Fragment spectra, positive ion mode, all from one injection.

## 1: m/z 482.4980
**++++ (> 70 %)** 465.4670 [C31H61O2+ (loss of NH3)]
**+++ (30–70 %)** 466.4703
**++ (10–30 %)** 409.3838
**+ (≤ 10 %)** 467.4745 191.1799 [C14H23+] 109.1012 449.4698 95.0861
Likely formula C31H60O2 ([M+NH4]+, ion C31H64NO2+). Estimated probability 0.75. Eluted at 19.3 min.
Candidates for C31H60O2 [M+NH4]+, with the chance of each: 12,14-Hentriacontanedione, CCCCCCCCCCCCCCCCCC(=O)CC(=O)CCCCCCCCCCC 8%; hentriacontane-2,20-dione, CCCCCCCCCCCC(=O)CCCCCCCCCCCCCCCCCC(C)=O 5%; hentriacontane-2,18-dione, CCCCCCCCCCCCCC(=O)CCCCCCCCCCCCCCCC(C)=O 3%; not listed 84%

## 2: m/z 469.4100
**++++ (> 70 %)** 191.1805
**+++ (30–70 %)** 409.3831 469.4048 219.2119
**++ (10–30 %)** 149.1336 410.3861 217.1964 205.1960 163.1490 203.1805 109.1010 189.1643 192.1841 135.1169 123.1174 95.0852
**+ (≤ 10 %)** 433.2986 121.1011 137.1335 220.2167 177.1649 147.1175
By mass alone: 163.1490 C12H19+, 149.1336 C11H17+, 137.1335 C10H17+, 123.1174 C9H15+. Ranked ion formulas (unconfirmed): C31H53N2O+, score 0.14. Eluted at 19.2 min.

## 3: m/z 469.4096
**++++ (> 70 %)** 191.1809 [C14H23+] 409.3828 [C30H49+ (loss of C2H4O2)]
**+++ (30–70 %)** 469.4047 [C32H53O2+ precursor] 219.2119 [C16H27+]
**++ (10–30 %)** 163.1484 [C12H19+] 149.1329 [C11H17+] 410.3872 205.1956 [C15H25+] 217.1958 [C16H25+] 109.1016 [C8H13+] 203.1801 [C15H23+] 433.2977 95.0850 [C7H11+] 135.1169 [C10H15+] 192.1849 189.1640 [C14H21+] 123.1171 [C9H15+]
**+ (≤ 10 %)** 161.1337 [C12H17+] 434.3000 220.2165 177.1649 [C13H21+] 175.1491 [C13H19+]
Best ion formula, uncertain: C32H53O2+. A better scan would help confirm this. Estimated probability 0.87. Eluted at 18.9 min.
Candidates for C32H52O2 [M+H]+, with the chance of each: beta-amyrin acetate, CC(=O)OC1CCC2(C)C(CCC3(C)C2CC=C2C4CC(C)(C)CCC4(C)CCC23C)C1(C)C 6%; CC(=O)OC1CCC2(C)C(CCC3(C)C2CC=C2C4C(C)C(C)CCC4(C)CCC23C)C1(C)C 5%; not listed 89%

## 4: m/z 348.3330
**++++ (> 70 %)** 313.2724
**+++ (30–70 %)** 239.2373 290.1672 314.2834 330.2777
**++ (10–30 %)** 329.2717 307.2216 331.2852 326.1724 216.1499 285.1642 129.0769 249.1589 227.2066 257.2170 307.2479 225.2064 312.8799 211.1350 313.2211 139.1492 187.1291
By mass alone: 139.1492 C10H19+. Eluted at 19.0 min.

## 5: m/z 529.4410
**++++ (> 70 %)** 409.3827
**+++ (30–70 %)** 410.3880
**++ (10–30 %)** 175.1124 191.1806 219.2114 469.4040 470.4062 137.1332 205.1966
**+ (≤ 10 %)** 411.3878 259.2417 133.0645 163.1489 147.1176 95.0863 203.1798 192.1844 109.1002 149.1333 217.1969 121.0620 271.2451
By mass alone: 163.1489 C12H19+, 137.1332 C10H17+, 95.0863 C7H11+. Eluted at 19.0 min.

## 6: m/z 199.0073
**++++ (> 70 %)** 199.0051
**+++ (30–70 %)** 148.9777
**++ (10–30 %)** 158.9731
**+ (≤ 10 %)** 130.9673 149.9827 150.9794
Likely inorganic or metal-containing ion. Estimated probability 0.80. Eluted at 19.2 min.

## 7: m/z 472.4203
**++++ (> 70 %)** 395.3676 [C29H47+ (loss of C2H7NO2)] 191.1801 [C14H23+]
**+++ (30–70 %)** 396.3709
**++ (10–30 %)** 192.1838 203.1815 177.1645 [C13H21+] 109.1022 [C8H13+] 205.1943 [C15H25+]
**+ (≤ 10 %)** 313.2904 [C23H37+] 217.1978 149.1335 [C11H17+] 189.1640 [C14H21+] 95.0854 [C7H11+] 135.1152 [C10H15+] 219.2097 [C16H27+] 121.1007 [C9H13+] 163.1480 [C12H19+] 137.1338 397.3757 123.1163 206.1977 81.0696
Likely formula C31H50O2 ([M+NH4]+, ion C31H54NO2+). A better scan would help confirm this. Estimated probability 0.88. Eluted at 19.1 min.

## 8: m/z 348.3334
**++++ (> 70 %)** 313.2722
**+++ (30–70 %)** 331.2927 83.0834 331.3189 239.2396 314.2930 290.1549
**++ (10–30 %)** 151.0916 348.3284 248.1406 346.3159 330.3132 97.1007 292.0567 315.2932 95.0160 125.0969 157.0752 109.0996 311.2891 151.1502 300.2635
By mass alone: 97.1007 C7H13+. Eluted at 19.0 min.

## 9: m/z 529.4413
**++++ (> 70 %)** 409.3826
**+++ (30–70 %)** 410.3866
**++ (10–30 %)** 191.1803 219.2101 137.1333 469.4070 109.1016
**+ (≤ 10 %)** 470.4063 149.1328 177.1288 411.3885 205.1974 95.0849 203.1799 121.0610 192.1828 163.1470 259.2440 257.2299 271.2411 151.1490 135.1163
By mass alone: 149.1328 C11H17+, 137.1333 C10H17+, 109.1016 C8H13+. Eluted at 19.0 min.

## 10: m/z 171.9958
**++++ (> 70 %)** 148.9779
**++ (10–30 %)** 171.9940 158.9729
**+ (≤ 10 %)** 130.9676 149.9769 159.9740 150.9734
Likely inorganic or metal-containing ion. Estimated probability 0.80. Eluted at 19.0 min.

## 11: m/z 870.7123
**++++ (> 70 %)** 708.6486 [C44H86NO5+]
**+++ (30–70 %)** 709.6519 [C48H85O3+]
**++ (10–30 %)** 690.6372 [C44H84NO4+]
**+ (≤ 10 %)** 710.6559 870.6998 [C50H96NO10+ precursor] 691.6436 [C48H83O2+] 280.2637 [C18H34NO+] 262.2550
Likely formula C50H95NO10 ([M+H]+, ion C50H96NO10+). Estimated probability 0.78. Eluted at 19.2 min.

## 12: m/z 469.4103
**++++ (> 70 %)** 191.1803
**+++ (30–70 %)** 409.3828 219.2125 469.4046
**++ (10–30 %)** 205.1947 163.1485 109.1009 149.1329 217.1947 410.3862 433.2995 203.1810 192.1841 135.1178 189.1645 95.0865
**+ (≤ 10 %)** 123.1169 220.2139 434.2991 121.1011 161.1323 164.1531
By mass alone: 163.1485 C12H19+, 149.1329 C11H17+, 135.1178 C10H15+, 95.0865 C7H11+. Ranked ion formulas (unconfirmed): C31H53N2O+, score 0.08. Eluted at 18.9 min.

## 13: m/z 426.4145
**++++ (> 70 %)** 149.1330 [C11H17+] 137.1325 [C10H17+] 81.0693 [C6H9+] 95.0857 [C7H11+] 203.1817 109.1012 [C8H13+]
**+++ (30–70 %)** 409.3827 [C30H49+ (loss of NH3)] 191.1805 [C14H23+] 177.1649 [C13H21+] 259.2422 [C19H31+] 135.1189 123.1169 [C9H15+] 217.1955 [C16H25+] 121.1011 [C9H13+] 163.1498 147.1170 [C11H15+] 189.1636 [C14H21+] 175.1507 119.0863 [C9H11+] 159.1184 161.1337 [C12H17+]
**++ (10–30 %)** 107.0852 [C8H11+]
The ion is C30H52N+. A better scan would help confirm this. Estimated probability 0.93. Eluted at 19.0 min.

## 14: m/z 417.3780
**++++ (> 70 %)** 167.1072 [C10H15O2+] 121.1015 [C9H13+]
**+++ (30–70 %)** 149.0967 [C10H13O+]
**++ (10–30 %)** 417.3735 [C28H49O2+ precursor] 107.0486 [C7H7O+] 168.1110
**+ (≤ 10 %)** 93.0698 [C7H9+] 125.0600 [C7H9O2+] 131.0862 [C10H11+] 139.1114 [C9H15O+] 111.0448 [C6H7O2+] 122.1051 97.1008 [C7H13+] 79.0547 [C6H7+] 111.1163 [C8H15+] 81.0695 [C6H9+] 95.0847 [C7H11+] 83.0849 [C6H11+] 150.1005 97.0652 107.0861 139.0791
Best ion formula, uncertain: C28H49O2+. Estimated probability 0.53. Eluted at 18.9 min.

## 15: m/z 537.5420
**++++ (> 70 %)** 537.5353 [C34H69N2O2+ precursor]
**+++ (30–70 %)** 299.3075 [C18H39N2O+] 281.2969 [C18H37N2+] 282.2809 [C18H36NO+]
**++ (10–30 %)** 300.3091
**+ (≤ 10 %)** 283.2847 271.2763 327.3394 519.5269
[M+H]+ of C34H68N2O2; a weak lead is N-[2-(hexadecanoylamino)ethyl]hexadecanamide, CCCCCCCCCCCCCCCC(=O)NCCNC(=O)CCCCCCCCCCCCCCC or something close to it. Class: Fatty Acyls. A better scan would help confirm this. Estimated probability 0.57. Eluted at 18.9 min.
Candidates for C34H68N2O2 [M+H]+, with the chance of each: N-[2-(hexadecanoylamino)ethyl]hexadecanamide, CCCCCCCCCCCCCCCC(=O)NCCNC(=O)CCCCCCCCCCCCCCC 57%; not listed 43%

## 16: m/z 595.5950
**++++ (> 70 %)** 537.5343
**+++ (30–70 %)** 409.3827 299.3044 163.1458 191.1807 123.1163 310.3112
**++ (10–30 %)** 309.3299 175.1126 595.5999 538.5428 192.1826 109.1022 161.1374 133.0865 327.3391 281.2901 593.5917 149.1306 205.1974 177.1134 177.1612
By mass alone: 109.1022 C8H13+. Eluted at 18.9 min.

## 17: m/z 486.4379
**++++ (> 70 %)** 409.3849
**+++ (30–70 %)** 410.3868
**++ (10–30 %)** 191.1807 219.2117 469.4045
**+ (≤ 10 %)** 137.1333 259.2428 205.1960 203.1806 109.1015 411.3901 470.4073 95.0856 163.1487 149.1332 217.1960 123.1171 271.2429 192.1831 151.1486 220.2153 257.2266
By mass alone: 137.1333 C10H17+, 109.1015 C8H13+. Eluted at 19.0 min.

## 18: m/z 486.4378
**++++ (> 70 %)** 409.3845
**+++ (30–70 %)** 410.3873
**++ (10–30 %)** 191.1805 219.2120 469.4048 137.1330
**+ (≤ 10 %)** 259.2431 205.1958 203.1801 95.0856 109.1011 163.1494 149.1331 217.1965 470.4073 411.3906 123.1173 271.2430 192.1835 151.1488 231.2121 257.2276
By mass alone: 163.1494 C12H19+, 149.1331 C11H17+, 137.1330 C10H17+. Eluted at 19.0 min.

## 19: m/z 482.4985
**++++ (> 70 %)** 465.4671 [C31H61O2+ (loss of NH3)]
**+++ (30–70 %)** 466.4705
**++ (10–30 %)** 449.4702
**+ (≤ 10 %)** 467.4742 409.3848 450.4750
Likely formula C31H60O2 ([M+NH4]+, ion C31H64NO2+). Estimated probability 0.77. Eluted at 19.1 min.
Candidates for C31H60O2 [M+NH4]+, with the chance of each: 12,14-Hentriacontanedione, CCCCCCCCCCCCCCCCCC(=O)CC(=O)CCCCCCCCCCC 8%; hentriacontane-2,20-dione, CCCCCCCCCCCC(=O)CCCCCCCCCCCCCCCCCC(C)=O 5%; hentriacontane-2,18-dione, CCCCCCCCCCCCCC(=O)CCCCCCCCCCCCCCCC(C)=O 3%; not listed 84%

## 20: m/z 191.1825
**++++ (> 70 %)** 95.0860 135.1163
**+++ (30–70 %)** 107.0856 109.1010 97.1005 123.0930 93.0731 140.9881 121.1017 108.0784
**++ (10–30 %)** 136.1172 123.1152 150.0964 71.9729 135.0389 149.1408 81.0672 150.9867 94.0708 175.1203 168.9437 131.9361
Unassigned. Eluted at 19.3 min.

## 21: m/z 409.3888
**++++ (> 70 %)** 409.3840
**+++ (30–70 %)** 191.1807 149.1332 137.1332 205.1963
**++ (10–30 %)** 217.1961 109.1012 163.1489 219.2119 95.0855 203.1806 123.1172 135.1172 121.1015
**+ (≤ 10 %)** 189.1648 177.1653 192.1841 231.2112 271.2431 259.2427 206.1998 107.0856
The ion at 205.1963 would be the monomer if this is a proton-bound dimer. By mass alone: 163.1489 C12H19+, 149.1332 C11H17+, 137.1332 C10H17+, 135.1172 C10H15+, 123.1172 C9H15+, 121.1015 C9H13+. Eluted at 19.3 min.

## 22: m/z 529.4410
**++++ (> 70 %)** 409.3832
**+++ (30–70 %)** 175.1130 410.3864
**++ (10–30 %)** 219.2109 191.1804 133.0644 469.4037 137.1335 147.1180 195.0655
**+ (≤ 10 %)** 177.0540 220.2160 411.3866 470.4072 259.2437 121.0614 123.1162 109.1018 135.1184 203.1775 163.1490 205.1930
By mass alone: 163.1490 C12H19+, 137.1335 C10H17+, 135.1184 C10H15+, 109.1018 C8H13+. Eluted at 19.0 min.

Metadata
MS platform: Maxis II q-TOF
Preparation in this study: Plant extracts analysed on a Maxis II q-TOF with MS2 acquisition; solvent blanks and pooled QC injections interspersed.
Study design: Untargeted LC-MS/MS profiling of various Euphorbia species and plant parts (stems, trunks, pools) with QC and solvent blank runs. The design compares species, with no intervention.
Run type: pooled QC
Title: Various plant parts
Keywords: Euphorbia, LC-MS
